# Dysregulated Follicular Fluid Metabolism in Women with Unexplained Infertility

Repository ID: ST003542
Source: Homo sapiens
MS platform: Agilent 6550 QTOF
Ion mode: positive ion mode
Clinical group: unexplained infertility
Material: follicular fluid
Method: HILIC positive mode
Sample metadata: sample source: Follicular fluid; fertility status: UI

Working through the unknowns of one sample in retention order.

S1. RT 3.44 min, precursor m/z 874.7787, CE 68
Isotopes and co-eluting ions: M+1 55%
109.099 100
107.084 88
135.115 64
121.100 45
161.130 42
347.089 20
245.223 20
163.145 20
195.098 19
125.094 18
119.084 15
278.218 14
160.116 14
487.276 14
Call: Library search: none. No confident formula. Small ions: 135.115 C10H15+, 121.100 C9H13+, 119.084 C9H11+, 107.084 C8H11+.

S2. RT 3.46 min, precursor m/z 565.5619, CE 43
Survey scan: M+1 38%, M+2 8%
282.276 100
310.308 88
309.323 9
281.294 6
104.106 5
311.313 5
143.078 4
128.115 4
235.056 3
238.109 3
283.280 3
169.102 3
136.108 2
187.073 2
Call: [M+H]+ of C36H72N2O2; a weak lead is N-[2-(hexadecanoylamino)ethyl]octadecanamide, CCCCCCCCCCCCCCCCCC(=O)NCCNC(=O)CCCCCCCCCCCCCCC or something close to it. Class: Fatty Acyls. Estimated probability 0.52.
Peak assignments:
  104.106: C5H14NO+
  282.276: C18H36NO+
  309.323: C20H41N2+
  310.308: C20H40NO+
Structure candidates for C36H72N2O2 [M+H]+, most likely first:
  N-[2-(hexadecanoylamino)ethyl]octadecanamide, CCCCCCCCCCCCCCCCCC(=O)NCCNC(=O)CCCCCCCCCCCCCCC: 0.43
  none of these: 0.57

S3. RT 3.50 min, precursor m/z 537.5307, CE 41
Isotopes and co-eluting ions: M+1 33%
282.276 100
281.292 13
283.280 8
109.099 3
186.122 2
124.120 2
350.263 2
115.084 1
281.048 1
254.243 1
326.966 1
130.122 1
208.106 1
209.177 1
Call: The ion is C34H69N2O2+. A better scan would help confirm this. Estimated probability 0.92.
Peak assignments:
  281.292: C18H37N2+
  282.276: C18H36NO+
